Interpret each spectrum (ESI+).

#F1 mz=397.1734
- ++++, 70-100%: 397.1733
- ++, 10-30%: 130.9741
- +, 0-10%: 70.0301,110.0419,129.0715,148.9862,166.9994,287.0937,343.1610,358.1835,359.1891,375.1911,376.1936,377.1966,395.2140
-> Tentative composition C20H26N2NaO5+. This scan alone may not settle the call. tR 4.6 min.

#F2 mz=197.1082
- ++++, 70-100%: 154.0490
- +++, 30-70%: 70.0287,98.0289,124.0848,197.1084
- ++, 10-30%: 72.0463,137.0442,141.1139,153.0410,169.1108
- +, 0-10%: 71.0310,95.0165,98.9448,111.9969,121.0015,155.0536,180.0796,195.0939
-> Formula: undetermined. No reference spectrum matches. tR 4.7 min.

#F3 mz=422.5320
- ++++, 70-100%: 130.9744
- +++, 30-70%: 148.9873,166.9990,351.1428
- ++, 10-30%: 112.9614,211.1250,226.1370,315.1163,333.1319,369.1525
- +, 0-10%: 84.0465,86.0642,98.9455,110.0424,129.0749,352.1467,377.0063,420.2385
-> Likely inorganic or metal-containing ion. This scan alone may not settle the call. tR 4.2 min.

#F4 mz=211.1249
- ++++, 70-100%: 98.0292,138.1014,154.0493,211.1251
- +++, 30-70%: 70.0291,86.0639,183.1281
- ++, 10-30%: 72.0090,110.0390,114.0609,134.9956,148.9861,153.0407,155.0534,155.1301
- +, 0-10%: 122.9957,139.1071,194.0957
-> Formula: undetermined. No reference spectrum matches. tR 3.9 min.

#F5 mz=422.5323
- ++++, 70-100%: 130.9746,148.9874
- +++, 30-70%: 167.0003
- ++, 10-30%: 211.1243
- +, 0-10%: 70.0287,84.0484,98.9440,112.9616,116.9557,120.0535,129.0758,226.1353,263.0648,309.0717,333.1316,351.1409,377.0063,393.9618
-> Likely inorganic or metal-containing ion. tR 4.3 min.

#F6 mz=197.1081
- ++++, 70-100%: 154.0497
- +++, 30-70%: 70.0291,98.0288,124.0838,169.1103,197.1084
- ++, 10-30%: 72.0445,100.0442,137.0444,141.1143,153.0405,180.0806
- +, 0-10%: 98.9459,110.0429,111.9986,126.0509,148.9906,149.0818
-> Mass differences fit NH3 to 180.0806. Formula: undetermined. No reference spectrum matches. tR 3.9 min.

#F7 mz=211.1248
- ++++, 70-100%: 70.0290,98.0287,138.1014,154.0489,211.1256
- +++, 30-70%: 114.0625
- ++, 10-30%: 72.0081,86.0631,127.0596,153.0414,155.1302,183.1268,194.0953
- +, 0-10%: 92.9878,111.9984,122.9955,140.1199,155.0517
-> Formula: undetermined. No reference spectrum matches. tR 4.0 min.

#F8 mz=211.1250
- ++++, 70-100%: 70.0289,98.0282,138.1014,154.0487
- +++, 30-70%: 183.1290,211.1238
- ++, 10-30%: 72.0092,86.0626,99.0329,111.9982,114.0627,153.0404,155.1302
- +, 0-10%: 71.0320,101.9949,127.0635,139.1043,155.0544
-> Mass differences fit CO to 183.1290. Formula: undetermined. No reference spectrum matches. tR 4.6 min.

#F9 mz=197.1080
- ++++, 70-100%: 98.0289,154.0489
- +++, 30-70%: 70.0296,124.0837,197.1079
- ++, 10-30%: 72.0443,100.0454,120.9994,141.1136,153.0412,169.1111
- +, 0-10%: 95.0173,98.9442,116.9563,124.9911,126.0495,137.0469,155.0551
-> Formula: undetermined. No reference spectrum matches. tR 4.6 min.

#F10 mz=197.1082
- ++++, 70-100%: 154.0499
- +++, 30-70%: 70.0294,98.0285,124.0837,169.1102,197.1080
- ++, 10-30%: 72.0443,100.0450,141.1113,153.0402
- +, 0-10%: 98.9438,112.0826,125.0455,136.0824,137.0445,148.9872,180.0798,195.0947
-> Formula: undetermined. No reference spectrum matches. tR 4.6 min.

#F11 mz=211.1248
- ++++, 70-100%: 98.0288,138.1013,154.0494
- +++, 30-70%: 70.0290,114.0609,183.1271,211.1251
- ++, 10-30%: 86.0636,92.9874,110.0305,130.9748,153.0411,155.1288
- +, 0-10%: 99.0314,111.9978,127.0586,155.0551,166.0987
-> Formula: undetermined. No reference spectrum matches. tR 4.6 min.

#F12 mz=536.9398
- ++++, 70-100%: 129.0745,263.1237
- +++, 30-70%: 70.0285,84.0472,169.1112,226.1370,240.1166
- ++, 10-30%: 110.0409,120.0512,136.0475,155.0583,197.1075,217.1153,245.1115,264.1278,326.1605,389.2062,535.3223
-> Low-mass fragments fit 70.0285 C3H4NO+. Formula: undetermined. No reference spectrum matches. tR 4.2 min.

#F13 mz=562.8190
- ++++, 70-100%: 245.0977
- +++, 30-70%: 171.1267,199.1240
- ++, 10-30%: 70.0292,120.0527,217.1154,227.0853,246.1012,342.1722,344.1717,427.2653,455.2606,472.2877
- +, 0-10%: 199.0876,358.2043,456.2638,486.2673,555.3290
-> Low-mass fragments fit 70.0292 C3H4NO+. Formula: undetermined. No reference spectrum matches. tR 3.4 min.

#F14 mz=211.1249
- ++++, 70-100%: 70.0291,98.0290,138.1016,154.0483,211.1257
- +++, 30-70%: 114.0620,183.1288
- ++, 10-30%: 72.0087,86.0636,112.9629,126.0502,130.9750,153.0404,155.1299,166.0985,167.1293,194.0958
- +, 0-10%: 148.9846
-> Mass differences fit CO to 183.1288. Formula: undetermined. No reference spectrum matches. tR 4.6 min.

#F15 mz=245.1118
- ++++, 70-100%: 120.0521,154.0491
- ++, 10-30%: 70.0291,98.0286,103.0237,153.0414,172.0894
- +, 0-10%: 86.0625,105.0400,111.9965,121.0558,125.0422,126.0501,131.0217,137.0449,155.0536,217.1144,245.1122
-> Mass differences fit C3H9NO2 to 154.0491. Low-mass fragments fit 70.0291 C3H4NO+. Formula: undetermined. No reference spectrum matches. tR 3.0 min.

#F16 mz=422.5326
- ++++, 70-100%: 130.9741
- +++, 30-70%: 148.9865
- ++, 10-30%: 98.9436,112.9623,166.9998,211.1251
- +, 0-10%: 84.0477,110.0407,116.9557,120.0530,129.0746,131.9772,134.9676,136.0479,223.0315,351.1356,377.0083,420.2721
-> Likely inorganic or metal-containing ion. tR 4.3 min.

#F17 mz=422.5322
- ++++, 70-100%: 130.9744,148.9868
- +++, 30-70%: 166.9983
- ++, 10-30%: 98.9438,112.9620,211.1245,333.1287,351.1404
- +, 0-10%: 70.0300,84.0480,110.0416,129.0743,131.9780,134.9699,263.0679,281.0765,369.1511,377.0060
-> Likely inorganic or metal-containing ion. tR 4.3 min.

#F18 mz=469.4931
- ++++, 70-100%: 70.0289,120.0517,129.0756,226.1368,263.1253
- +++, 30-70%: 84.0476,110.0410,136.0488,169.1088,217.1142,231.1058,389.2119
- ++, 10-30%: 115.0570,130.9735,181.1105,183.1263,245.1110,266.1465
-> Low-mass fragments fit 169.1088 C7H13N4O+, 70.0289 C3H4NO+. Formula: undetermined. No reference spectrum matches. tR 4.1 min.

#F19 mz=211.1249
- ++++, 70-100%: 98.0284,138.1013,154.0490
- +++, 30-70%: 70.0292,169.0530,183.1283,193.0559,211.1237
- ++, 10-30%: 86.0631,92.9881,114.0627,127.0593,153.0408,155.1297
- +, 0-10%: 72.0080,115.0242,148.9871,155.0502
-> Formula: undetermined. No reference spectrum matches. tR 4.0 min.

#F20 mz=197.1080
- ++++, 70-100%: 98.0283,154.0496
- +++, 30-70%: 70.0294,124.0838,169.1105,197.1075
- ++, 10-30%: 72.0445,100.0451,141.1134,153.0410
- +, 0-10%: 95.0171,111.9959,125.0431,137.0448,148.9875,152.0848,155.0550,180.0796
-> Formula: undetermined. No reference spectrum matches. tR 4.5 min.

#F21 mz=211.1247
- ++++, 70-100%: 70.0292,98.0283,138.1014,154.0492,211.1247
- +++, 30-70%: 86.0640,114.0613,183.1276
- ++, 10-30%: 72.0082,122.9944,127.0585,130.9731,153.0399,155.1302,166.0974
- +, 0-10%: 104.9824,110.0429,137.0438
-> Formula: undetermined. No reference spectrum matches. tR 4.0 min.

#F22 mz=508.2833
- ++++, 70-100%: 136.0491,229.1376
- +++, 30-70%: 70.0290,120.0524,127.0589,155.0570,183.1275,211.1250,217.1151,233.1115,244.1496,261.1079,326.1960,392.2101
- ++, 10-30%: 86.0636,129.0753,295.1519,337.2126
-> Low-mass fragments fit 70.0290 C3H4NO+. Formula: undetermined. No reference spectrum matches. tR 3.1 min.

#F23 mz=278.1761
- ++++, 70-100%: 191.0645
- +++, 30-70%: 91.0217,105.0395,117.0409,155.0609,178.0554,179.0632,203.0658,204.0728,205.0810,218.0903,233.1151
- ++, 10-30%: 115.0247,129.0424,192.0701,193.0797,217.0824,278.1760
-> Formula: undetermined. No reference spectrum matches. tR 3.8 min.

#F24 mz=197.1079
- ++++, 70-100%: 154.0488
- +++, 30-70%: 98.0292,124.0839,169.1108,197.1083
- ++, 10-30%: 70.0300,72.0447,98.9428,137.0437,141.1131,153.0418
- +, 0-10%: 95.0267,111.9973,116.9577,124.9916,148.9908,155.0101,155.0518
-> Formula: undetermined. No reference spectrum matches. tR 3.9 min.

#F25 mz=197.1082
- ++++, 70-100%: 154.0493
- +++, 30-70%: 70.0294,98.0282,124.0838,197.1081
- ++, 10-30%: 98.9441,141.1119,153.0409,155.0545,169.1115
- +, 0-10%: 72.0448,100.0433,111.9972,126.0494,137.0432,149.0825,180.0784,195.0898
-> Formula: undetermined. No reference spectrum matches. tR 4.5 min.

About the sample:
Species named by the depositors: Skin microbe isolates
MS platform: impact HD
Study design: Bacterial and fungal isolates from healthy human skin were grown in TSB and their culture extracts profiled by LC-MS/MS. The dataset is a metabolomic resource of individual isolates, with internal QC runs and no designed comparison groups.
Extract: SPE HLB, 100% MeOH elution
Setting: human skin isolate
Medium: TSB
Material: culture extract of skin isolate
Title: Human Skin Microbiome Isolates
Tags: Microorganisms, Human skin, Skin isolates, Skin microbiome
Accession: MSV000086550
